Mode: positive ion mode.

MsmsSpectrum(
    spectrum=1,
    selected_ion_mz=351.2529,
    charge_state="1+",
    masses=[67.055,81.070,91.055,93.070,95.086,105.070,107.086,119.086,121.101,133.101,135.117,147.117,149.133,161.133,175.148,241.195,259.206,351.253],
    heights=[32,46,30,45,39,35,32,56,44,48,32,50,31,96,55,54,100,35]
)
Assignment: Likely the lipid MG 18:4 (C21H34O4, [M+H]+). Confidence 0.71. tR 9.4 min.
Peak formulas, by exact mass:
  67.055 = C5H7+
  81.070 = C6H9+
  91.055 = C7H7+
  93.070 = C7H9+
  95.086 = C7H11+
  105.070 = C8H9+
  107.086 = C8H11+
  119.086 = C9H11+
  121.101 = C9H13+
  133.101 = C10H13+
  135.117 = C10H15+
  147.117 = C11H15+
  149.133 = C11H17+
  161.133 = C12H17+
  175.148 = C13H19+
  241.195 = C18H25+
  259.206 = C18H27O+ (loss of C3H8O3)
  351.253 = C21H35O4+ (precursor)

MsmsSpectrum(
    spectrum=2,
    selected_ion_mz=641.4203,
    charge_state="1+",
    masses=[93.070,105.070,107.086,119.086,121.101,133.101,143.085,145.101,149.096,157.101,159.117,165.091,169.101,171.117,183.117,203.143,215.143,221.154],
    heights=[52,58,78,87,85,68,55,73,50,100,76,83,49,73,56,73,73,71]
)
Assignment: Composition C42H57O5+; not identified further. Class: Prenol lipids. Confidence 0.95. tR 9.4 min.
Peak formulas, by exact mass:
  93.070 = C7H9+
  105.070 = C8H9+
  107.086 = C8H11+
  119.086 = C9H11+
  121.101 = C9H13+
  133.101 = C10H13+
  143.085 = C11H11+
  145.101 = C11H13+
  149.096 = C10H13O+
  157.101 = C12H13+
  159.117 = C12H15+
  165.091 = C10H13O2+
  169.101 = C13H13+
  171.117 = C13H15+
  183.117 = C14H15+
  203.143 = C14H19O+
  215.143 = C15H19O+
  221.154 = C14H21O2+
Structure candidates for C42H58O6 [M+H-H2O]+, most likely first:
  Fucoxanthin, CC(=O)OC1CC(C)(C)C(=C=CC(C)=CC=CC(C)=CC=CC=C(C)C=CC=C(C)C(=O)CC23OC2(C)CC(O)CC3(C)C)C(C)(O)C1 (23%)
  other (77%)

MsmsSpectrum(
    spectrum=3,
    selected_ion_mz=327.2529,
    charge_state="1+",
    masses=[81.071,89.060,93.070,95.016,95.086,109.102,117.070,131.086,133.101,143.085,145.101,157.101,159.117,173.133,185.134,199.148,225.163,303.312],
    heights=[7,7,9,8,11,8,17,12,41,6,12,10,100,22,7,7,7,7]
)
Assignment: Likely formula C19H34O4 ([M+H]+, ion C19H35O4+). Confidence 0.82. tR 9.5 min.
Peak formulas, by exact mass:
  81.071 = C6H9+
  93.070 = C7H9+
  95.086 = C7H11+
  109.102 = C8H13+
  117.070 = C9H9+
  131.086 = C10H11+
  133.101 = C10H13+
  145.101 = C11H13+
  157.101 = C12H13+
  159.117 = C12H15+
  173.133 = C13H17+
Structure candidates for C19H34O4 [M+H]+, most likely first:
  CC1CCC2C(C)(CO)C(O)CCC2(C)C12CCC(C)(CO)O2 (12%)
  Avocadyne Acetate, C#CCCCCCCCCCCCC(O)CC(O)COC(C)=O (3%)
  other (85%)

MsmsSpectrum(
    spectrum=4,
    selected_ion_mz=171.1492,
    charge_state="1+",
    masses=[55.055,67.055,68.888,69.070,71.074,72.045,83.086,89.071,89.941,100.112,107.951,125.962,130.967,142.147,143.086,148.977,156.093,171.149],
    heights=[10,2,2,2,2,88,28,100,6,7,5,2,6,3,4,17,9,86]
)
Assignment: Likely formula C9H18N2O ([M+H]+, ion C9H19N2O+). Confidence 0.89. tR 9.6 min.
Peak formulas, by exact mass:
  55.055 = C4H7+
  72.045 = C3H6NO+ (loss of C6H13N)
  83.086 = C6H11+ (loss of C3H8N2O)
  89.071 = C3H9N2O+ (loss of C6H10)
  100.112 = C6H14N+ (loss of C3H5NO)
  171.149 = C9H19N2O+ (precursor)
Structure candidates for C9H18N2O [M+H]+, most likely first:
  3-Cyclohexyl-1,1-dimethylurea, CN(C)C(=O)NC1CCCCC1 (14%)
  other (86%)

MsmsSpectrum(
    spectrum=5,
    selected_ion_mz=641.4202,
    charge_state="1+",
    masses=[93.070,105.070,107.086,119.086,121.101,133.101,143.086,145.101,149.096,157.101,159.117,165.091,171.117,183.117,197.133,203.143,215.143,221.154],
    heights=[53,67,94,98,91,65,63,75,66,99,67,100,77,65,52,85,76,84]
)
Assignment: Likely formula C42H56O5 ([M+H]+, ion C42H57O5+). Confidence 0.75. tR 9.6 min.
Peak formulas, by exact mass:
  93.070 = C7H9+
  105.070 = C8H9+
  107.086 = C8H11+
  119.086 = C9H11+
  121.101 = C9H13+
  133.101 = C10H13+
  143.086 = C11H11+
  145.101 = C11H13+
  149.096 = C10H13O+
  157.101 = C12H13+
  159.117 = C12H15+
  165.091 = C10H13O2+
  171.117 = C13H15+
  183.117 = C14H15+
  197.133 = C15H17+
  203.143 = C14H19O+
  215.143 = C15H19O+
  221.154 = C14H21O2+

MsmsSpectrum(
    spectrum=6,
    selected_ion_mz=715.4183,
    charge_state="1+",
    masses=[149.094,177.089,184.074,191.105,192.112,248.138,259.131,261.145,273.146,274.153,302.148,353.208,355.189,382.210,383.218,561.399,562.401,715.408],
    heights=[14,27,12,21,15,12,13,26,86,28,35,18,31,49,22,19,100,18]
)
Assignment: Likely formula C42H60O8 ([M+Na]+, ion C42H60NaO8+). This scan alone may not settle the call. Confidence 0.91. tR 9.7 min.
Peak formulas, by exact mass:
  149.094 = C8H14NaO+
  177.089 = C9H14NaO2+
  184.074 = C9H12O4+•
  191.105 = C10H16NaO2+
  259.131 = C14H20NaO3+
  273.146 = C15H22NaO3+
  355.189 = C20H28NaO4+
  562.401 = C35H55NaO4+•
Structure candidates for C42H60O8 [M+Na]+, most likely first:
  CC(=O)OC1CC(C)(C)C(=C=CC(C)(O)C(O)C=CC(C)=CC=CC=C(C)C=CC=C(C)C(=O)CC23OC2(C)CC(O)CC3(C)C)C(C)(O)C1 (in silico) (8%)
  CC(=O)OC1CC(C)(C)C(=C=CC(C)=CC=CC(C)=CC=CC=C(C)C(O)C(O)C=C(C)C(=O)CC23OC2(C)CC(O)CC3(C)C)C(C)(O)C1 (in silico) (4%)
  other (88%)

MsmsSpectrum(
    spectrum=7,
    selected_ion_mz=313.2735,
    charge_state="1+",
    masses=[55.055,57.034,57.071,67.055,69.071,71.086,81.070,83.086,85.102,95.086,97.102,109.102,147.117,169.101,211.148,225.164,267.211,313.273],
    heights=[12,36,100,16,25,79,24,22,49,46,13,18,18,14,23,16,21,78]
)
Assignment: Likely the lipid MG 16:0 (C19H38O4, [M+H-H2O]+). Confidence 0.82. tR 9.7 min.
Peak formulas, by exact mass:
  55.055 = C4H7+
  57.034 = C3H5O+
  57.071 = C4H9+
  67.055 = C5H7+
  69.071 = C5H9+
  71.086 = C5H11+
  81.070 = C6H9+
  83.086 = C6H11+
  85.102 = C6H13+
  95.086 = C7H11+
  97.102 = C7H13+
  109.102 = C8H13+
  147.117 = C11H15+
  313.273 = C19H37O3+ (precursor)

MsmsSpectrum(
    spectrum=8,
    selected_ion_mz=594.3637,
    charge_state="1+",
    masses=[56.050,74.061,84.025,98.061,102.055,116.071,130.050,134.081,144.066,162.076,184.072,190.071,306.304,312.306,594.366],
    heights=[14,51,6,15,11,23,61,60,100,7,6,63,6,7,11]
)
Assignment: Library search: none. Tentative formulas, best first: C32H52NO9+ (score 0.85, explains 80%). Under C32H52NO9+: fragments: 190.071 C7H12NO5+, 162.076 C6H12NO4+. tR 9.8 min.

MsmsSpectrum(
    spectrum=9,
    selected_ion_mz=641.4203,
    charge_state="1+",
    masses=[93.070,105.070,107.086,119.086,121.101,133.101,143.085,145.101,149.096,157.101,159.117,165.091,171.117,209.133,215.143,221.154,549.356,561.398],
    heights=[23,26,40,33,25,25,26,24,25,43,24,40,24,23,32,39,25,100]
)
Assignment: Likely formula C42H56O5 ([M+H]+, ion C42H57O5+). This scan alone may not settle the call. Confidence 0.70. tR 9.8 min.
Peak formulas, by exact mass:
  93.070 = C7H9+
  105.070 = C8H9+
  107.086 = C8H11+
  119.086 = C9H11+
  121.101 = C9H13+
  133.101 = C10H13+
  143.085 = C11H11+
  145.101 = C11H13+
  149.096 = C10H13O+
  157.101 = C12H13+
  159.117 = C12H15+
  165.091 = C10H13O2+
  171.117 = C13H15+
  209.133 = C16H17+
  215.143 = C15H19O+
  221.154 = C14H21O2+

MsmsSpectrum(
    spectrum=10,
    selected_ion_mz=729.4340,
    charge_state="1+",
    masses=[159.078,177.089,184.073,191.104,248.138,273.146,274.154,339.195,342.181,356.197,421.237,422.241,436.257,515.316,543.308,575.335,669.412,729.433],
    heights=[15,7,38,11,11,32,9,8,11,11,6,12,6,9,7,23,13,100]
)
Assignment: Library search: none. Formula: undetermined. tR 10.1 min.

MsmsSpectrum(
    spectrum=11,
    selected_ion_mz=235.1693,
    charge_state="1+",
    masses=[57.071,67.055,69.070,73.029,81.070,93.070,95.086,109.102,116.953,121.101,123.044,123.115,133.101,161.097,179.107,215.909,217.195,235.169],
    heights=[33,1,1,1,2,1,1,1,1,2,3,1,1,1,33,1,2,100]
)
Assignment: Likely 3,5-Ditert-butyl-4-hydroxybenzaldehyde, CC(C)(C)c1cc(C=O)cc(C(C)(C)C)c1O (C15H22O2, [M+H]+). Confidence 0.87. tR 10.1 min.
Peak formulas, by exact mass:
  57.071 = C4H9+ from *C(C)(C)C
  81.070 = C6H9+
  93.070 = C7H9+
  121.101 = C9H13+
  123.044 = C7H7O2+
  179.107 = C11H15O2+ from *c1cc(C=O)cc(C(C)(C)C)c1O
  235.169 = C15H23O2+ (precursor)
Structure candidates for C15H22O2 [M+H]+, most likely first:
  3,5-Ditert-butyl-4-hydroxybenzaldehyde, CC(C)(C)c1cc(C=O)cc(C(C)(C)C)c1O (87%)
  3,5-Di-tert-butylsalicylaldehyde, CC(C)(C)c1cc(C=O)c(O)c(C(C)(C)C)c1 (6%)
  other (7%)

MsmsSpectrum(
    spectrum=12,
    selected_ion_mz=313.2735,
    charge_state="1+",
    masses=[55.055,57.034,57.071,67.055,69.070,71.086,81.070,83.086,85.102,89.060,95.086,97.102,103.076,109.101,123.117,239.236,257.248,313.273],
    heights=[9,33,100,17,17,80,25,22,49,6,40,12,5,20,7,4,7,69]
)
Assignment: Likely the lipid MG 16:0 (C19H38O4, [M+H-H2O]+). Confidence 0.84. tR 10.2 min.
Peak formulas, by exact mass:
  55.055 = C4H7+
  57.034 = C3H5O+
  57.071 = C4H9+
  67.055 = C5H7+
  69.070 = C5H9+
  71.086 = C5H11+
  81.070 = C6H9+
  83.086 = C6H11+
  85.102 = C6H13+
  95.086 = C7H11+
  97.102 = C7H13+
  103.076 = C5H11O2+
  109.101 = C8H13+
  123.117 = C9H15+
  257.248 = C16H33O2+ (loss of C3H4O)
  313.273 = C19H37O3+ (precursor)

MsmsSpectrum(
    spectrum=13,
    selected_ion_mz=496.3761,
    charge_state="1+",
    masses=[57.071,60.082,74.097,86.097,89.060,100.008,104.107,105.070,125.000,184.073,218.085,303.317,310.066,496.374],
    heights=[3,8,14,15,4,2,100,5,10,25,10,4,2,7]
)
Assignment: Likely the lipid LPC O-17:0 (C25H54NO6P, [M+H]+). Confidence 0.78. tR 10.2 min.
Peak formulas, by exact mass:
  60.082 = C3H10N+
  74.097 = C4H12N+
  86.097 = C5H12N+
  104.107 = C5H14NO+
  105.070 = C8H9+
  125.000 = C2H6O4P+
  184.073 = C5H15NO4P+
  496.374 = C25H55NO6P+ (precursor)

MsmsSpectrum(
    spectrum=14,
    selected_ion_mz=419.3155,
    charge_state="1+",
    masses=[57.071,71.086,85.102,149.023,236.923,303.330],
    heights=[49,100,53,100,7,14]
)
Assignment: Likely formula C26H42O4 ([M+H]+, ion C26H43O4+). Class: Benzene and substituted derivatives. Confidence 0.98. tR 10.2 min.
Peak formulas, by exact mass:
  57.071 = C4H9+
  71.086 = C5H11+
  85.102 = C6H13+
  149.023 = C8H5O3+
Structure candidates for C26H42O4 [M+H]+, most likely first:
  Diisononyl phthalate, CC(C)CCCCCCOC(=O)c1ccccc1C(=O)OCCCCCCC(C)C (30%)
  Bis(3,5,5-trimethylhexyl) phthalate, CC(CCOC(=O)c1ccccc1C(=O)OCCC(C)CC(C)(C)C)CC(C)(C)C (5%)
  bis(2,4-dimethylheptyl) benzene-1,2-dicarboxylate, CCCC(C)CC(C)COC(=O)c1ccccc1C(=O)OCC(C)CC(C)CCC (3%)
  other (62%)

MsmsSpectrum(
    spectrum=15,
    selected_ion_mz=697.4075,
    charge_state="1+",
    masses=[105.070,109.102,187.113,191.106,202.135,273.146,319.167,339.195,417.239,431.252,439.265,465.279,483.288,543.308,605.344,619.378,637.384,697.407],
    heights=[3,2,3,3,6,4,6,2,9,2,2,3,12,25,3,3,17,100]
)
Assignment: Best ion formula, uncertain: C42H58NaO7+. tR 10.3 min.

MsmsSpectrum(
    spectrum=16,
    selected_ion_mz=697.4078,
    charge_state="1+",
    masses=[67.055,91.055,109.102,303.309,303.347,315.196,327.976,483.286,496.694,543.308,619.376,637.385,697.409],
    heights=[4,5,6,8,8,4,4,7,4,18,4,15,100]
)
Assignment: Composition C42H58NaO7+; not identified further. This ion alone may not settle the call. tR 10.4 min.

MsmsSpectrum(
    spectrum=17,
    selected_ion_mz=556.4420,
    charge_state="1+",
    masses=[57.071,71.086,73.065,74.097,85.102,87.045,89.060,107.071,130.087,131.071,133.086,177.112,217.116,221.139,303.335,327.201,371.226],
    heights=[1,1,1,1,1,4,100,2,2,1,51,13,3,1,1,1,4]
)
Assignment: Tentatively Octaethylene glycol monododecyl ether, CCCCCCCCCCCCOCCOCCOCCOCCOCCOCCOCCOCCO or a related isomer (C28H58O9, [M+NH4]+). Class: Organooxygen compounds. Confidence 0.56. tR 10.4 min.
Peak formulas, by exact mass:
  87.045 = C4H7O2+
  89.060 = C4H9O2+
  133.086 = C6H13O3+
  177.112 = C8H17O4+
Structure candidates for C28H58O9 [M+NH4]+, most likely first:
  Octaethylene glycol monododecyl ether, CCCCCCCCCCCCOCCOCCOCCOCCOCCOCCOCCOCCO (56%)
  other (44%)

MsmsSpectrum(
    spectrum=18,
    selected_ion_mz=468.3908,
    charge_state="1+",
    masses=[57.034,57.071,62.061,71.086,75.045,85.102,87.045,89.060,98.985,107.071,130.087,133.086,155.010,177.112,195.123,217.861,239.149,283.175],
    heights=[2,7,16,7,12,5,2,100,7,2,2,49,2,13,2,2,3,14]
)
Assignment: Likely formula C24H50O7 ([M+NH4]+, ion C24H54NO7+). Class: Organooxygen compounds. Confidence 0.87. tR 10.4 min.
Peak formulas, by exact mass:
  57.071 = C4H9+
  71.086 = C5H11+
  75.045 = C3H7O2+
  85.102 = C6H13+
  283.175 = C12H27O7+
Structure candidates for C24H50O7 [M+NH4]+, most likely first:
  Hexaethylene glycol monododecyl ether, CCCCCCCCCCCCOCCOCCOCCOCCOCCOCCO (15%)
  CCCCCCCCCCC(C)OCCOCCOCCOCCOCCOCCO (in silico) (5%)
  CCCCCCCC(CCCC)OCCOCCOCCOCCOCCOCCO (4%)
  other (76%)

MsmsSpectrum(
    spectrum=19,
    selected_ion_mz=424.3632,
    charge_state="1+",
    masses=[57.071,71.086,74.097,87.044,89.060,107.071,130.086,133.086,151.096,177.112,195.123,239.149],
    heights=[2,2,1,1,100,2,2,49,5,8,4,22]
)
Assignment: [M+NH4]+ of C22H46O6; probably Laureth-5, CCCCCCCCCCCCOCCOCCOCCOCCOCCO or a near isomer. Class: Organooxygen compounds. Confidence 0.78. tR 10.4 min.
Peak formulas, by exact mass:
  151.096 = C6H15O4+
  239.149 = C10H23O6+
Structure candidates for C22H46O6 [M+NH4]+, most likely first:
  Laureth-5, CCCCCCCCCCCCOCCOCCOCCOCCOCCO (49%)
  CCCCCCCCCCC(C)OCCOCCOCCOCCOCCO (17%)
  CCCCCCCCCC(CC)OCCOCCOCCOCCOCCO (9%)
  CCCCCCCC(CCCC)OCCOCCOCCOCCOCCO (4%)
  other (21%)

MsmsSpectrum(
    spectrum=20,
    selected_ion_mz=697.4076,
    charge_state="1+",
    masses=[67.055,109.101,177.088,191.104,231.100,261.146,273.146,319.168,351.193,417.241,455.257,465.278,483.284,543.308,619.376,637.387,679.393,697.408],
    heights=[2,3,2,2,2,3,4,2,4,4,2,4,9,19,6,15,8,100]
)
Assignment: Best ion formula, uncertain: C42H58NaO7+. This ion alone may not settle the call. Confidence 0.70. tR 10.4 min.
Peak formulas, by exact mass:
  67.055 = C5H7+
  109.101 = C8H13+
  177.088 = C9H14NaO2+
  191.104 = C10H16NaO2+
  231.100 = C12H16NaO3+
  261.146 = C14H22NaO3+
  273.146 = C15H22NaO3+
  319.168 = C20H24NaO2+
  351.193 = C21H28NaO3+
  417.241 = C26H34NaO3+
  455.257 = C29H36NaO3+
  465.278 = C31H38NaO2+
  543.308 = C33H44NaO5+
  637.387 = C40H54NaO5+ (loss of C2H4O2)
  697.408 = C42H58NaO7+ (precursor)

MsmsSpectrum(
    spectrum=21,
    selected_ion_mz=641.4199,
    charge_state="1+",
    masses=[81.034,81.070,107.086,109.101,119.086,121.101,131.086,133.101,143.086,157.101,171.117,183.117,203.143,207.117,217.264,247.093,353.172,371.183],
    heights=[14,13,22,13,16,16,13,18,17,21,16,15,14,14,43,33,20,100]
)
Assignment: Best ion formula, uncertain: C42H57O5+. tR 10.5 min.

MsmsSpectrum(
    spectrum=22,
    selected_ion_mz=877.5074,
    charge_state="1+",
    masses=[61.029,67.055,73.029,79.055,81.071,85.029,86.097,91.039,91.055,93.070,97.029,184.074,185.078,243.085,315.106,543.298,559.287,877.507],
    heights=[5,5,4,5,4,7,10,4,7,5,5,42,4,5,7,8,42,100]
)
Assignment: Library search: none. Formula: undetermined. By mass alone: 93.070 C7H9+, 91.055 C7H7+, 91.039 C3H7O3+, 86.097 C5H12N+, 85.029 C4H5O2+, 79.055 C6H7+, 73.029 C3H5O2+. Possible markers: 91.055 (benzyl or tropylium). tR 10.5 min.

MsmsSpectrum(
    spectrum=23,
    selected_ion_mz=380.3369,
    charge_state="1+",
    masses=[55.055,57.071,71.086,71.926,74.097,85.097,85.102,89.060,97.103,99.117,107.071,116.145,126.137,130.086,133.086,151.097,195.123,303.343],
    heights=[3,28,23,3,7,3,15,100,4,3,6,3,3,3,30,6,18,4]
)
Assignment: [M+NH4]+ of C20H42O5; probably 3,6,9,12-Tetraoxatetracosan-1-ol, CCCCCCCCCCCCOCCOCCOCCOCCO or a near isomer. Class: Organooxygen compounds. Confidence 0.80. tR 10.5 min.
Peak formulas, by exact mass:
  57.071 = C4H9+
  71.086 = C5H11+
  85.102 = C6H13+
  107.071 = C4H11O3+
  151.097 = C6H15O4+
  195.123 = C8H19O5+
Structure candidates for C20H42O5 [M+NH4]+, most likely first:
  3,6,9,12-Tetraoxatetracosan-1-ol, CCCCCCCCCCCCOCCOCCOCCOCCO (80%)
  2-[2-[2-[2-(5-methylundecoxy)ethoxy]ethoxy]ethoxy]ethanol, CCCCCCC(C)CCCCOCCOCCOCCOCCO (5%)
  other (15%)

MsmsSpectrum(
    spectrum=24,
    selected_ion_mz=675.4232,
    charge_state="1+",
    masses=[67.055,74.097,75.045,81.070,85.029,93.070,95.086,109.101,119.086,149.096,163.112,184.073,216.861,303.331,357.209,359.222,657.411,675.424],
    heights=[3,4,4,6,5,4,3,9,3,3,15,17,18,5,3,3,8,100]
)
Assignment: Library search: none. Formula: undetermined. By mass alone: 163.112 C11H15O+, 149.096 C10H13O+, 119.086 C9H11+, 109.101 C8H13+, 95.086 C7H11+, 93.070 C7H9+, 85.029 C4H5O2+, 81.070 C6H9+, 74.097 C4H12N+, 67.055 C5H7+. tR 10.6 min.

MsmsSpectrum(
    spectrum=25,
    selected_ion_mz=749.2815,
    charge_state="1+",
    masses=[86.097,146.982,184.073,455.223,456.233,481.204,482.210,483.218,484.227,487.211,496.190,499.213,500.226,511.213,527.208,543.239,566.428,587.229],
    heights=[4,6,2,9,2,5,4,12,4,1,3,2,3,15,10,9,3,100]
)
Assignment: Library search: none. Tentative formulas, best first: C41H41N4O10+ (score 0.10, explains 86%). Precursor loses C6H10O5 to 587.229. tR 10.7 min.

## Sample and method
Source given for the study: environmental samples
MS platform: Q Exactive HF
Preparation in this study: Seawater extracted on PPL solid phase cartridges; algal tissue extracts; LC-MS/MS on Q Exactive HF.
Study design: Non-targeted LC-MS/MS of dissolved organic matter from kelp forest seawater (solid phase extracts) and of algal extracts from two sites. Water was sampled at benthos and mid-water positions along a series of numbered positions.
Run details: setting: kelp forest site 1; material: algal tissue extract
Data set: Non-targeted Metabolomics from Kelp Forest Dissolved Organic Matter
